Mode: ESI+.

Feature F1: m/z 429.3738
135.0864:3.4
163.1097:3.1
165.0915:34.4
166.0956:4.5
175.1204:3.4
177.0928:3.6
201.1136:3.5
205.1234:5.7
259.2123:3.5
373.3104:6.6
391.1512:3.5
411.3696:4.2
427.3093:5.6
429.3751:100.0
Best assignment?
Ion formula probably C29H49O2+. tR 583 s.
Fragment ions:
- m/z 429.3751 precursor
- m/z 373.3104 C25H41O2+
- m/z 205.1234 C13H17O2+
- m/z 165.0915 C10H13O2+

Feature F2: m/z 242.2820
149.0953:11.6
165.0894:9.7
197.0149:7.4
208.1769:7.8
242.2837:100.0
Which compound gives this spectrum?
Ion formula probably C16H36N+. This scan alone may not settle the call. tR 595 s.

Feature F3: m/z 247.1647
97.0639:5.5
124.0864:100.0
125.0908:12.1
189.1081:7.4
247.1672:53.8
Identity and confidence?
The ion is C12H19N6+. This scan alone may not settle the call. tR 596 s.
Fragment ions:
- m/z 247.1672 precursor
- m/z 124.0864 C6H10N3+

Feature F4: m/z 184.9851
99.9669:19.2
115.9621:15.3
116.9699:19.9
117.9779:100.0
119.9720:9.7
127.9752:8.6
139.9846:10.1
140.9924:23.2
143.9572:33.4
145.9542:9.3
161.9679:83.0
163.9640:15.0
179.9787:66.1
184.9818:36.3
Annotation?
Reads as inorganic or metal-containing ion. tR 598 s.

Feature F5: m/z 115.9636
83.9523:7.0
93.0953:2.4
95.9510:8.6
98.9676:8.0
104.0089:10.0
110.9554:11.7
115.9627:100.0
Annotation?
Reads as inorganic or metal-containing ion. tR 598 s.

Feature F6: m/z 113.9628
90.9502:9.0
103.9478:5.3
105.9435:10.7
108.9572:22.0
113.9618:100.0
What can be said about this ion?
Reads as iron adduct ion (FeC2H4NO+). This scan alone may not settle the call. tR 599 s.

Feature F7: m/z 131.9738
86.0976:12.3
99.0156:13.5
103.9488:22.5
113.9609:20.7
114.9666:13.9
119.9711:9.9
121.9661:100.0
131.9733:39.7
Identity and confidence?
Reads as inorganic or metal-containing ion. tR 599 s.

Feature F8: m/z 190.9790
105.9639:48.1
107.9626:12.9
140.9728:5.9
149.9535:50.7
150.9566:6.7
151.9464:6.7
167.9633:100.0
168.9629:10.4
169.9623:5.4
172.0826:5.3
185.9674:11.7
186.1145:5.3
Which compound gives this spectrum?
Reads as inorganic or metal-containing ion. tR 599 s.

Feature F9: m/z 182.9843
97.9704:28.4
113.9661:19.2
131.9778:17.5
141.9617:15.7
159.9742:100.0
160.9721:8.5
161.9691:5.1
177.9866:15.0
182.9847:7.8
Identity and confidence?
Reads as inorganic or metal-containing ion. tR 600 s.

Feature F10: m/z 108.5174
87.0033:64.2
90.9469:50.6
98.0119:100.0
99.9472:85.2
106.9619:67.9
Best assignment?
Reads as inorganic or metal-containing ion. This scan alone may not settle the call. tR 600 s.

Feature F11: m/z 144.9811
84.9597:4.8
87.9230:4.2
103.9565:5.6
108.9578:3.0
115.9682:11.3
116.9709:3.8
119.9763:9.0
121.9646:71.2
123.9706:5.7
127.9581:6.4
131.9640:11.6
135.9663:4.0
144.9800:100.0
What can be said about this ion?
Reads as inorganic or metal-containing ion. tR 601 s.

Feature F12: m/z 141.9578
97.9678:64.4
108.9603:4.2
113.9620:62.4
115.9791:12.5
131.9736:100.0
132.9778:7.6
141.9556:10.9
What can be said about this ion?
Reads as inorganic or metal-containing ion. tR 601 s.

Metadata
Organism or sample type: Homo sapiens
Acquired on: maXis
Preparation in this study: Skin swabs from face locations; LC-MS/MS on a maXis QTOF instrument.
Time: day 14, 88 hours after use
Treatment: Colgate facial cleanser
Material: facial skin swab
Study: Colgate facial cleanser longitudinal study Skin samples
